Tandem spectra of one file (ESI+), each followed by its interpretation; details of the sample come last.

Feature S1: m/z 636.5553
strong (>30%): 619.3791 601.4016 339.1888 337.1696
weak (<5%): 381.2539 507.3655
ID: Ion formula C39H74NO5+; adduct and structure open. A better scan would help confirm this. Some main peaks are unassigned, so the spectrum may be mixed. RT = 1352 s

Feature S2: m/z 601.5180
strong (>30%): 601.5195 [C39H69O4+ (precursor)]
medium (5-30%): 95.0853 [C7H11+] 109.1011 [C8H13+] 545.4937 [C36H65O3+ loss of C3H4O] 263.2374 [C18H31O+] 121.1012 [C9H13+] 135.1169 [C10H15+] 123.1169 [C9H15+] 97.1010 [C7H13+] 527.4833 [C36H63O2+ loss of C3H6O2] 265.2528 [C18H33O+] 149.1326 [C11H17+]
weak (<5%): 137.1326 [C10H17+] 107.0854 [C8H11+] 93.0697 [C7H9+] 163.1483 [C12H19+] 247.2420 [C18H31+] 111.1168 [C8H15+] 245.2263 [C18H29+] 133.1012 [C10H13+] 147.1168 [C11H15+] 161.1324 [C12H17+] 175.1481 [C13H19+] 151.1482 [C11H19+] 165.1637 [C12H21+] 339.2893 [C21H39O3+] 119.0853 [C9H11+] 153.1273 [C10H17O+] 177.1641 [C13H21+] 111.0803 [C7H11O+] 509.4724 [C36H61O+ loss of C3H8O3] 105.0699 [C8H9+] 189.1641 [C14H21+] 583.5088 [C39H67O3+ loss of H2O] 264.2684 236.2379
ID: Ion formula probably C39H69O4+. RT = 1352 s

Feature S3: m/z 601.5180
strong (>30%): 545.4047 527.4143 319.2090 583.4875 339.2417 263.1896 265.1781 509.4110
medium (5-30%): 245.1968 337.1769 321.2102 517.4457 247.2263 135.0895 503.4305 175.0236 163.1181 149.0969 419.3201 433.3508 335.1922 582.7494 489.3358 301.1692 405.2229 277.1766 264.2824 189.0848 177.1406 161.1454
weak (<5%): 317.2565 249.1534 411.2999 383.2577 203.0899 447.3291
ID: Ion formula probably C39H69O4+. A better scan would help confirm this. Some main peaks are unassigned, so the spectrum may be mixed. RT = 1352 s

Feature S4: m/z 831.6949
strong (>30%): 184.0733 [C5H15NO4P+]
medium (5-30%): 124.9998 [C2H6O4P+]
weak (<5%): 185.0770 98.9840
ID: C47H96N2O7P+; most likely C47H95N2O7P as [M+H]+. No structure assigned. RT = 1352 s

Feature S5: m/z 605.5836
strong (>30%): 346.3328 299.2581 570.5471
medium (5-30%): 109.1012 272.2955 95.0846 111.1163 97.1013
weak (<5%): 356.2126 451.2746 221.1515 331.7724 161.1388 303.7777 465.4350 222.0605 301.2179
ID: Mass differences fit H2O + NH3 to 570.5471. Fragments with one fitting formula: 111.1163 C8H15+, 109.1012 C8H13+, 97.1013 C7H13+. RT = 1356 s

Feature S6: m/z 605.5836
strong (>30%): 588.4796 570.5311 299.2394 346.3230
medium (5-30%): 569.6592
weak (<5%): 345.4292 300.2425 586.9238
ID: Reads as inorganic or metal-containing ion. A better scan would help confirm this. RT = 1357 s

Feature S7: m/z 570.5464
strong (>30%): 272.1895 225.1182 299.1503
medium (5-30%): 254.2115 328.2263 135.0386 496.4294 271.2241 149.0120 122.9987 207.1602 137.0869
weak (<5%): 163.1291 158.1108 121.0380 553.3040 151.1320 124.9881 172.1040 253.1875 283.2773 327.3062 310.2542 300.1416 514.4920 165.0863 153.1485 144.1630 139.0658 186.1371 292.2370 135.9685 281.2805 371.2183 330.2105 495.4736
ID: Ion formula probably C35H72NO4+. A better scan would help confirm this. RT = 1357 s

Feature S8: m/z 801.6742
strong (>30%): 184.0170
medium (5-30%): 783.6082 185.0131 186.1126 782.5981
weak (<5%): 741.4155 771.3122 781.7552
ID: Ion formula probably C46H92N2O6P+. The selected precursor is its M+2 isotope peak. RT = 1357 s

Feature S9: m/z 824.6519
strong (>30%): 183.9919 [C7H5O4P+•] 765.4564
medium (5-30%): 764.5271 641.5688
weak (<5%): 795.0049 510.2654 766.0588 795.6497 763.6102 640.8816 184.8405
ID: Ion formula probably C48H91NO7P+. RT = 1358 s

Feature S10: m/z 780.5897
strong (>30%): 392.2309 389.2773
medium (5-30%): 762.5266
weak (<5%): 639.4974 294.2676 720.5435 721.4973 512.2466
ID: A weak lead: PE 40:3, C45H84NO8P, [M+H-H2O]+. A better scan would help confirm this. RT = 1362 s

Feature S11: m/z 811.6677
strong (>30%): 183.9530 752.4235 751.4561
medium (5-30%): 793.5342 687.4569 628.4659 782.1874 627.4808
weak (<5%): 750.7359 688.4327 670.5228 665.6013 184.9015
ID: Ion formula probably C47H92N2O6P+. A better scan would help confirm this. Some main peaks are unassigned, so the spectrum may be mixed. RT = 1365 s

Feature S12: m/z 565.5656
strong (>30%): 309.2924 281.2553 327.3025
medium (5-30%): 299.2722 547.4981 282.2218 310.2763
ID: Ion formula C36H73N2O2+; adduct and structure open. A better scan would help confirm this. RT = 1367 s

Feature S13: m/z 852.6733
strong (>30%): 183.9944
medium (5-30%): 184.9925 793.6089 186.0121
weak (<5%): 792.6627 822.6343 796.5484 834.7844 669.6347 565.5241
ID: A weak lead: PC 42:3, C50H94NO8P, [M+H-H2O]+. The selected precursor is its M+2 isotope peak. RT = 1375 s

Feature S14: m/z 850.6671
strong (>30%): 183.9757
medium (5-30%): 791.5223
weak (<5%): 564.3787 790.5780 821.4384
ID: Ion formula probably C50H93NO7P+. RT = 1380 s

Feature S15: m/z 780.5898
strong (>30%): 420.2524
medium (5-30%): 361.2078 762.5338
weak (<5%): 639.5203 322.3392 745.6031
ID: Ion formula C45H83NO7P+; adduct and structure open. Class: Glycerophospholipids. A better scan would help confirm this. RT = 1383 s

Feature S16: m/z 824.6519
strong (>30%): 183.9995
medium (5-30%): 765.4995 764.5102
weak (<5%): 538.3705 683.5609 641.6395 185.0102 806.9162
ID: Ion formula probably C48H91NO7P+. A better scan would help confirm this. RT = 1385 s

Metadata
Source: Homo sapiens
Mass spectrometer: LTQ Velos ETD
Clinical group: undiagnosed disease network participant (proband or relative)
Material: blood plasma
Method: LC-MS/MS lipidomics positive mode
Study: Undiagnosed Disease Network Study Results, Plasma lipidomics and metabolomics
